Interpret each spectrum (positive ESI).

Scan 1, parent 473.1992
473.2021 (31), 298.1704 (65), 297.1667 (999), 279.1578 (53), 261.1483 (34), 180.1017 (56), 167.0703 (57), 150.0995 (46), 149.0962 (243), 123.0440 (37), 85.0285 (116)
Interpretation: Tentative composition C20H34NaO11+. Observed at 3.5 min.
Peak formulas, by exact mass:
- 85.0285: C4H5O2+
- 149.0962: C10H13O+
- 167.0703: C9H11O3+
- 297.1667: C14H26NaO5+ loss of C6H8O6
- 473.2021: C20H34NaO11+ (precursor)

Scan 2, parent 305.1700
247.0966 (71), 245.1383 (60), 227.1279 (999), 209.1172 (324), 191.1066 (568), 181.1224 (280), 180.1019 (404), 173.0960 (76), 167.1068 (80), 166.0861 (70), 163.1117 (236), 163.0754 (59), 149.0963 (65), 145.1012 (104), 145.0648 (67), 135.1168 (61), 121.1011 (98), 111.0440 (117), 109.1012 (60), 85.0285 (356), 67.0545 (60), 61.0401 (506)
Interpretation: Tentative formulas, best first: C13H25N2O6+ (score 0.70, explains 97%). Top candidate: [M+H]+ of C13H24N2O6. Assuming C13H25N2O6+: fragment formulas: 245.1383 C12H21O5+, 227.1279 C12H19O4+, 209.1172 C12H17O3+, 191.1066 C12H15O2+, 181.1224 C11H17O2+, 180.1019 C10H14NO2+, 173.0960 C12H13O+, 167.1068 C10H15O2+, 166.0861 C9H12NO2+, 163.1117 C11H15O+, 163.0754 C10H11O2+, 149.0963 C10H13O+, 145.1012 C11H13+, 145.0648 C10H9O+, 135.1168 C10H15+, 121.1011 C9H13+, 111.0440 C6H7O2+, 109.1012 C8H13+, 85.0285 C4H5O2+, 67.0545 C5H7+. Observed at 3.5 min.

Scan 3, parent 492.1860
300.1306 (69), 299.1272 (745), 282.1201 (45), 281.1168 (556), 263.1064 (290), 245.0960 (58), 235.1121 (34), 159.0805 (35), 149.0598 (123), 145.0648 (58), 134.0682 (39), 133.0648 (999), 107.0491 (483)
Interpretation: [M+NH4]+ of C24H26O10; a weak lead is Enterolactone 3''-glucuronide, O=C1OCC(Cc2cccc(OC3OC(C(=O)O)C(O)C(O)C3O)c2)C1Cc1cccc(O)c1 or something close to it. Likely class: Lignan glycosides. Observed at 3.5 min.
Chance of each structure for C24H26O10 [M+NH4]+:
- 0.26 Enterolactone 3''-glucuronide, O=C1OCC(Cc2cccc(OC3OC(C(=O)O)C(O)C(O)C3O)c2)C1Cc1cccc(O)c1
- 0.24 Enterolactone 3'-glucuronide, O=C1OCC(Cc2cccc(O)c2)C1Cc1cccc(OC2OC(C(=O)O)C(O)C(O)C2O)c1
- 0.50 not listed
Peak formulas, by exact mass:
- 107.0491: C7H7O+
- 133.0648: C9H9O+
- 145.0648: C10H9O+
- 149.0598: C9H9O2+
- 245.0960: C18H13O+
- 263.1064: C18H15O2+
- 281.1168: C18H17O3+
- 299.1272: C18H19O4+ loss of C6H11NO6

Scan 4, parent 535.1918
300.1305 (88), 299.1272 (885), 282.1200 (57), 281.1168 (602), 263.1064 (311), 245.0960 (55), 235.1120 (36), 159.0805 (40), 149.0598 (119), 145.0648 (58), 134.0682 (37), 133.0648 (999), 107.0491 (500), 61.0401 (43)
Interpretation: [2M+H]+ of C13H17NO3S; best candidate, uncertain: N-phenylacetyl-methionine, CSCCC(NC(=O)Cc1ccccc1)C(=O)O. This ion alone may not settle the call. Observed at 3.5 min.
Peak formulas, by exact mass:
- 107.0491: C7H7O+
- 133.0648: C9H9O+
- 145.0648: C10H9O+
- 149.0598: C9H9O2+

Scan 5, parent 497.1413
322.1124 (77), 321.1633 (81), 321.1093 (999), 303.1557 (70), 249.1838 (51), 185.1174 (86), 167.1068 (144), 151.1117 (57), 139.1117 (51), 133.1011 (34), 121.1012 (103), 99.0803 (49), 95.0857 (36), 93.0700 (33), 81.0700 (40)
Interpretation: [M+Na]+ of C24H26O10; a weak lead is Enterolactone 3''-glucuronide, O=C1OCC(Cc2cccc(OC3OC(C(=O)O)C(O)C(O)C3O)c2)C1Cc1cccc(O)c1 or something close to it. Likely class: Lignan glycosides. This ion alone may not settle the call. Observed at 3.5 min.
Peak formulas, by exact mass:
- 81.0700: C6H9+
- 99.0803: C6H11O+
- 121.1012: C9H13+
- 139.1117: C9H15O+
- 151.1117: C10H15O+
- 167.1068: C10H15O2+
- 185.1174: C10H17O3+
- 321.1093: C18H18NaO4+ loss of C6H8O6

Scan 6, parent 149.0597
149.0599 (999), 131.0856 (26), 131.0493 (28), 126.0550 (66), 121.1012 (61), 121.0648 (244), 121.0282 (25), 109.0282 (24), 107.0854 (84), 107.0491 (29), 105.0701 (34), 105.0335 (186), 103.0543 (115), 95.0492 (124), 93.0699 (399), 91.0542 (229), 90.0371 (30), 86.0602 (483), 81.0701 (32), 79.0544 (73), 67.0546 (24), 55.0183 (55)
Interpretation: Composition C9H9O2+; not identified further. Observed at 3.5 min.
Peak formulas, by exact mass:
- 55.0183: C3H3O+ loss of C6H6O
- 67.0546: C5H7+ loss of C4H2O2
- 79.0544: C6H7+ loss of C3H2O2
- 91.0542: C7H7+ loss of C2H2O2
- 93.0699: C7H9+ loss of C2O2
- 95.0492: C6H7O+ loss of C3H2O
- 103.0543: C8H7+ loss of CH2O2
- 105.0335: C7H5O+ loss of C2H4O
- 105.0701: C8H9+ loss of CO2
- 107.0491: C7H7O+ loss of C2H2O
- 109.0282: C6H5O2+ loss of C3H4
- 121.0282: C7H5O2+ loss of C2H4
- 121.0648: C8H9O+ loss of CO
- 131.0493: C9H7O+ loss of H2O
- 149.0599: C9H9O2+ (precursor)

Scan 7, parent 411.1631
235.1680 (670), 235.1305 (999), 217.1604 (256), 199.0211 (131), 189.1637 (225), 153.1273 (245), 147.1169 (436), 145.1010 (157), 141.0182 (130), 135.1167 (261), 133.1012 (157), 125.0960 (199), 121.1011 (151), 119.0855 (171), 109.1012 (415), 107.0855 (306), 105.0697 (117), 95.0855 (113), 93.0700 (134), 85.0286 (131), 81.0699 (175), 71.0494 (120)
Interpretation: C18H28NaO9+; most likely C18H28O9 as [M+Na]+. No structure assigned. Observed at 3.5 min.
Peak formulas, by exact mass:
- 71.0494: C4H7O+
- 81.0699: C6H9+
- 85.0286: C4H5O2+
- 93.0700: C7H9+
- 95.0855: C7H11+
- 105.0697: C8H9+
- 107.0855: C8H11+
- 109.1012: C8H13+
- 119.0855: C9H11+
- 121.1011: C9H13+
- 125.0960: C8H13O+
- 133.1012: C10H13+
- 135.1167: C10H15+
- 141.0182: C6H5O4+
- 145.1010: C11H13+
- 147.1169: C11H15+
- 153.1273: C10H17O+
- 189.1637: C14H21+
- 199.0211: C6H8NaO6+
- 235.1305: C12H20NaO3+ loss of C6H8O6

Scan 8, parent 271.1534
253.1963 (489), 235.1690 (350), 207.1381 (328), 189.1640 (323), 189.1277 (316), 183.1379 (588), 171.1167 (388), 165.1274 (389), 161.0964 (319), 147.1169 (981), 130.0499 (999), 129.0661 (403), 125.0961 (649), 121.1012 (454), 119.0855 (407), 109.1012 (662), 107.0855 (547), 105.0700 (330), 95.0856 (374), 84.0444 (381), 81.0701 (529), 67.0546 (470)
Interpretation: Composition C14H23O5+; not identified further. This ion alone may not settle the call. Observed at 3.5 min.
Peak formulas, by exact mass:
- 67.0546: C5H7+
- 81.0701: C6H9+ loss of C8H14O5
- 95.0856: C7H11+ loss of C7H12O5
- 105.0700: C8H9+ loss of C6H14O5
- 107.0855: C8H11+ loss of C6H12O5
- 109.1012: C8H13+ loss of C6H10O5
- 119.0855: C9H11+ loss of C5H12O5
- 121.1012: C9H13+ loss of C5H10O5
- 125.0961: C8H13O+ loss of C6H10O4
- 147.1169: C11H15+ loss of C3H8O5
- 161.0964: C11H13O+ loss of C3H10O4
- 165.1274: C11H17O+ loss of C3H6O4
- 171.1167: C13H15+ loss of CH8O5
- 183.1379: C11H19O2+ loss of C3H4O3
- 189.1277: C13H17O+ loss of CH6O4
- 207.1381: C13H19O2+ loss of CH2O2 + H2O

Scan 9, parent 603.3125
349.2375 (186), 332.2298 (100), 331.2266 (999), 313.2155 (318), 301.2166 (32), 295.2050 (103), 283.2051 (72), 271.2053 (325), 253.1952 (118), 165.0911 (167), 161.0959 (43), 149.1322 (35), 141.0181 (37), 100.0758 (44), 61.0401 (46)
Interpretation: Tentative formulas, best first: C28H47N2O12+ (score 0.24, explains 97%). Observed at 3.6 min.

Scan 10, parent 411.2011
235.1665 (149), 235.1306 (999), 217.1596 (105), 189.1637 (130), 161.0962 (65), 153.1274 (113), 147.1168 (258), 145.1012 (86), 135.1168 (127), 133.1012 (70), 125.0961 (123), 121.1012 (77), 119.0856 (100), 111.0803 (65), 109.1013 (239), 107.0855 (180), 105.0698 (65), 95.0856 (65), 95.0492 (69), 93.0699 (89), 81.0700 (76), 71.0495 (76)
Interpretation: Tentative composition C21H31O8+. Observed at 3.6 min.
Peak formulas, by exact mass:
- 71.0495: C4H7O+
- 81.0700: C6H9+
- 93.0699: C7H9+
- 95.0492: C6H7O+
- 95.0856: C7H11+
- 105.0698: C8H9+
- 107.0855: C8H11+
- 109.1013: C8H13+
- 111.0803: C7H11O+
- 119.0856: C9H11+
- 121.1012: C9H13+
- 125.0961: C8H13O+
- 133.1012: C10H13+
- 135.1168: C10H15+
- 145.1012: C11H13+
- 147.1168: C11H15+
- 153.1274: C10H17O+
- 161.0962: C11H13O+
- 189.1637: C14H21+

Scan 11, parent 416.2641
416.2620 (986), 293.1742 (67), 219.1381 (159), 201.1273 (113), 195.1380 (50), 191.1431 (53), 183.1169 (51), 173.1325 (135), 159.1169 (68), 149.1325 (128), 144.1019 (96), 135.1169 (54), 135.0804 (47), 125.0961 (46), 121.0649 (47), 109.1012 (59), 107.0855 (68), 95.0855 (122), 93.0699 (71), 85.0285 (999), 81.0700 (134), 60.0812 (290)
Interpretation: C21H38NO7+; most likely C21H37NO7 as [M+H]+. No structure assigned. Likely class: Fatty Acyls. Observed at 3.6 min.
Peak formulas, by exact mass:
- 60.0812: C3H10N+
- 81.0700: C6H9+
- 85.0285: C4H5O2+
- 93.0699: C7H9+
- 95.0855: C7H11+
- 107.0855: C8H11+
- 109.1012: C8H13+
- 121.0649: C8H9O+
- 125.0961: C8H13O+
- 135.0804: C9H11O+
- 135.1169: C10H15+
- 144.1019: C7H14NO2+
- 149.1325: C11H17+
- 159.1169: C12H15+
- 173.1325: C13H17+
- 183.1169: C14H15+
- 191.1431: C13H19O+
- 195.1380: C12H19O2+
- 201.1273: C14H17O+
- 219.1381: C14H19O2+ loss of C7H19NO5
- 416.2620: C21H38NO7+ (precursor)

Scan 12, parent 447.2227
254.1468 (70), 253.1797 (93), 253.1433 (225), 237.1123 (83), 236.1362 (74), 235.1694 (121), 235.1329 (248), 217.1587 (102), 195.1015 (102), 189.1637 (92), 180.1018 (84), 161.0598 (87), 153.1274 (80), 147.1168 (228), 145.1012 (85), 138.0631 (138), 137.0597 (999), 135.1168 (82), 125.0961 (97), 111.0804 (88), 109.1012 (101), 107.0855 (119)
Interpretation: C21H35O10+; most likely C21H34O10 as [M+H]+. No structure assigned. Observed at 3.6 min.
Peak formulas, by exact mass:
- 107.0855: C8H11+
- 109.1012: C8H13+
- 111.0804: C7H11O+
- 125.0961: C8H13O+
- 135.1168: C10H15+
- 137.0597: C8H9O2+
- 145.1012: C11H13+
- 147.1168: C11H15+
- 153.1274: C10H17O+
- 161.0598: C10H9O2+
- 189.1637: C14H21+
- 195.1015: C11H15O3+
- 217.1587: C15H21O+
- 235.1329: C14H19O3+
- 235.1694: C15H23O2+
- 237.1123: C13H17O4+
- 253.1433: C14H21O4+ loss of C7H14O6
- 253.1797: C15H25O3+ loss of C6H10O7

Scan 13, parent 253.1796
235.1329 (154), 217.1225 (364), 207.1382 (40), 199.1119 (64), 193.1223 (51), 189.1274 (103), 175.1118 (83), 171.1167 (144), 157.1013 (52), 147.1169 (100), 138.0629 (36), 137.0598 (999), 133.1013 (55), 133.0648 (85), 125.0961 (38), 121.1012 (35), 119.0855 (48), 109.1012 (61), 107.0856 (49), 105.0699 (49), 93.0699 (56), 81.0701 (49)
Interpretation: C15H25O3+; most likely C15H24O3 as [M+H]+. No structure assigned. Observed at 3.6 min.
Peak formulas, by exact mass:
- 81.0701: C6H9+ loss of C9H16O3
- 93.0699: C7H9+ loss of C8H16O3
- 105.0699: C8H9+ loss of C7H16O3
- 107.0856: C8H11+ loss of C7H14O3
- 109.1012: C8H13+ loss of C7H12O3
- 119.0855: C9H11+ loss of C6H14O3
- 133.0648: C9H9O+ loss of C6H16O2
- 133.1013: C10H13+ loss of C5H12O3
- 137.0598: C8H9O2+ loss of C7H16O
- 147.1169: C11H15+ loss of C4H10O3
- 157.1013: C12H13+ loss of C3H12O3
- 171.1167: C13H15+ loss of C2H10O3
- 175.1118: C12H15O+ loss of C3H10O2
- 189.1274: C13H17O+ loss of C2H8O2
- 193.1223: C12H17O2+ loss of C3H8O

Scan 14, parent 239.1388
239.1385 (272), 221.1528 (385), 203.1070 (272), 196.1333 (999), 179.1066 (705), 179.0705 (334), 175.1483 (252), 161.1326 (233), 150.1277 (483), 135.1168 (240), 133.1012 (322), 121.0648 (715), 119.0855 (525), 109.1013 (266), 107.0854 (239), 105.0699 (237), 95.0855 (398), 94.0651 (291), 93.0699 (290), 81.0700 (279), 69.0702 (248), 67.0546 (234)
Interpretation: C12H19N2O3+; most likely C12H18N2O3 as [M+H]+. No structure assigned. Observed at 3.6 min.
Peak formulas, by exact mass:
- 67.0546: C5H7+ loss of C7H12N2O3
- 69.0702: C5H9+ loss of C7H10N2O3
- 81.0700: C6H9+ loss of C6H10N2O3
- 93.0699: C7H9+ loss of C5H10N2O3
- 94.0651: C6H8N+ loss of C6H11NO3
- 95.0855: C7H11+ loss of C5H8N2O3
- 105.0699: C8H9+ loss of C4H10N2O3
- 107.0854: C8H11+ loss of C4H8N2O3
- 109.1013: C8H13+ loss of C4H6N2O3
- 119.0855: C9H11+ loss of C3H8N2O3
- 121.0648: C8H9O+ loss of C4H10N2O2
- 133.1012: C10H13+ loss of C2H6N2O3
- 135.1168: C10H15+ loss of C2H4N2O3
- 150.1277: C10H16N+ loss of C2H3NO3
- 179.0705: C10H11O3+ loss of C2H8N2
- 179.1066: C11H15O2+ loss of CH4N2O
- 196.1333: C11H18NO2+ loss of HNCO
- 239.1385: C12H19N2O3+ (precursor)

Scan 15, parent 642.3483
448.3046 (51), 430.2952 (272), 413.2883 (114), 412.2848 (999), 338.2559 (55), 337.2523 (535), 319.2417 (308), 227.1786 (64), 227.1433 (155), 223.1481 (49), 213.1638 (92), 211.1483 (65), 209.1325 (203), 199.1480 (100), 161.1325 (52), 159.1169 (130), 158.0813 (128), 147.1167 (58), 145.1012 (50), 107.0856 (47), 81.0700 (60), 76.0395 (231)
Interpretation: [M+H]+ of C32H51NO12; a weak lead is CC(CCC(=O)NCC(=O)O)C1CCC2C3C(O)CC4CC(OC5OC(C(=O)O)C(O)C(O)C5O)CCC4(C)C3CC(O)C12C or something close to it. Likely class: Steroids and steroid derivatives. Observed at 3.6 min.
Chance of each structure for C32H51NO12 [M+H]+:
- 0.19 CC(CCC(=O)NCC(=O)O)C1CCC2C3C(O)CC4CC(OC5OC(C(=O)O)C(O)C(O)C5O)CCC4(C)C3CC(O)C12C
- 0.04 CC(CCC(=O)NCC(=O)O)C1CCC2C3CCC4CC(OC5OC(C(=O)O)C(O)C(O)C5O)CC(O)C4(C)C3CC(O)C12C
- 0.03 CC(CCC(=O)NCC(=O)O)C1CCC2C3C(O)CC4CC(O)CCC4(C)C3CC(OC3OC(C(=O)O)C(O)C(O)C3O)C12C (in silico)
- 0.74 not listed
Peak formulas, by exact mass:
- 76.0395: C2H6NO2+
- 81.0700: C6H9+
- 107.0856: C8H11+
- 145.1012: C11H13+
- 147.1167: C11H15+
- 158.0813: C7H12NO3+
- 159.1169: C12H15+
- 161.1325: C12H17+
- 199.1480: C15H19+
- 209.1325: C16H17+
- 211.1483: C16H19+
- 213.1638: C16H21+
- 223.1481: C17H19+
- 227.1433: C16H19O+
- 227.1786: C17H23+
- 319.2417: C24H31+
- 337.2523: C24H33O+
- 412.2848: C26H38NO3+
- 430.2952: C26H40NO4+
- 448.3046: C26H42NO5+ loss of C6H10O7

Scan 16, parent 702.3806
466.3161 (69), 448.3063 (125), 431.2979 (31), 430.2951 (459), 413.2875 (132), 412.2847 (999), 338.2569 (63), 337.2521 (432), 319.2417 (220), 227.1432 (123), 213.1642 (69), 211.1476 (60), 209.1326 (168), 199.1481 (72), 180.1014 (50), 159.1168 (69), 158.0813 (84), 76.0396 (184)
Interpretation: Low-mass fragments fit 159.1168 C12H15+, 158.0813 C7H12NO3+, 76.0396 C2H6NO2+. Observed at 3.6 min.

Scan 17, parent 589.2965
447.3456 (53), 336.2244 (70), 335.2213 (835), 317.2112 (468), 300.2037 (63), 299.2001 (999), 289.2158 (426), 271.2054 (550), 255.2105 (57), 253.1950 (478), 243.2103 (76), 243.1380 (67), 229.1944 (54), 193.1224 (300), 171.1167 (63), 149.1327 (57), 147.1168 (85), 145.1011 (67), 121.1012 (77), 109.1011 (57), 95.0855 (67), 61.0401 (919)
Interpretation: Tentative formulas, best first: C27H45N2O12+ (score 0.24, explains 100%). Low-mass fragments fit 171.1167 C13H15+, 149.1327 C11H17+, 147.1168 C11H15+, 145.1011 C11H13+, 121.1012 C9H13+, 109.1011 C8H13+, 95.0855 C7H11+. Observed at 3.6 min.

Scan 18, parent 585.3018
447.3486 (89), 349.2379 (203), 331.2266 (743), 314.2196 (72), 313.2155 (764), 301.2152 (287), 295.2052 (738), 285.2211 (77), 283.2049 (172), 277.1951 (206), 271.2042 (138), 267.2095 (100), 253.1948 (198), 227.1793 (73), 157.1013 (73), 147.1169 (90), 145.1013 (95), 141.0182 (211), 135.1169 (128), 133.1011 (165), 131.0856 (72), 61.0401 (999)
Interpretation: Tentative formulas, best first: C28H45N2O11+ (score 0.35, explains 93%). Low-mass fragments fit 157.1013 C12H13+, 147.1169 C11H15+, 145.1013 C11H13+, 141.0182 C6H5O4+, 135.1169 C10H15+, 133.1011 C10H13+, 131.0856 C10H11+. Observed at 3.6 min.

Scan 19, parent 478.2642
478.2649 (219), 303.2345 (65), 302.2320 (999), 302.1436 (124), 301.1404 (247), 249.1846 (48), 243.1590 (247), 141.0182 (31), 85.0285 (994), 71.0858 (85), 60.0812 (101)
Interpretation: Tentative composition C22H40NO10+. This scan alone may not settle the call. Observed at 3.6 min.
Peak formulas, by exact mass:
- 71.0858: C5H11+
- 85.0285: C4H5O2+
- 243.1590: C13H23O4+
- 249.1846: C16H25O2+
- 302.1436: C10H24NO9+ loss of C12H16O
- 302.2320: C16H32NO4+ loss of C6H8O6
- 478.2649: C22H40NO10+ (precursor)

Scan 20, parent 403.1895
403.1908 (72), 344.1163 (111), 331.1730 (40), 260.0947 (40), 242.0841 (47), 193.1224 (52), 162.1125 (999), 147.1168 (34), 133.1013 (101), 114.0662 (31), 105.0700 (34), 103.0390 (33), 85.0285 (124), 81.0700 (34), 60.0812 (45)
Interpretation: Tentative formulas, best first: C18H31N2O6S+ (score 0.17, explains 89%). Losses from the precursor: C3H9N to 344.1163. Low-mass fragments fit 162.1125 C7H16NO3+, 133.1013 C10H13+, 85.0285 C4H5O2+. Observed at 3.6 min.

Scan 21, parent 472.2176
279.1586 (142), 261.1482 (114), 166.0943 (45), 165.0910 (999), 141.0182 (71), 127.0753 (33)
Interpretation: Likely alpha-CEHC glucuronide, Cc1c(C)c2c(c(C)c1OC1OC(C(=O)O)C(O)C(O)C1O)CCC(C)(CCC(=O)O)O2 or a close isomer (C22H30O10, [M+NH4]+). Likely class: Organooxygen compounds. Observed at 3.6 min.
Chance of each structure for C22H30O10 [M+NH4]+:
- 0.36 alpha-CEHC glucuronide, Cc1c(C)c2c(c(C)c1OC1OC(C(=O)O)C(O)C(O)C1O)CCC(C)(CCC(=O)O)O2
- 0.64 not listed
Peak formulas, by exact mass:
- 141.0182: C6H5O4+
- 165.0910: C10H13O2+
- 261.1482: C16H21O3+
- 279.1586: C16H23O4+ loss of C6H11NO6

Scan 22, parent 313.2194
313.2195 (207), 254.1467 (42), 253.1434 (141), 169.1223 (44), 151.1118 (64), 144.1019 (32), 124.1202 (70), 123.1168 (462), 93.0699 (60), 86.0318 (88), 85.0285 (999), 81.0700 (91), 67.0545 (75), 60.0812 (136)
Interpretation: Tentatively the lipid CAR 10:2 (C17H29NO4, [M+H]+). What was isolated is the M+1 isotope of that ion. Observed at 3.6 min.

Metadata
Source: Homo sapiens
MS platform: Q Exactive
Study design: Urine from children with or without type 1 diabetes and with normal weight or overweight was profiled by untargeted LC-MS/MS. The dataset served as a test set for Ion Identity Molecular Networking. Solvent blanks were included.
Material: urine
Method: C18 RP-UHPLC, positive mode, Q Exactive
Study: IIN - Seed Urine Data
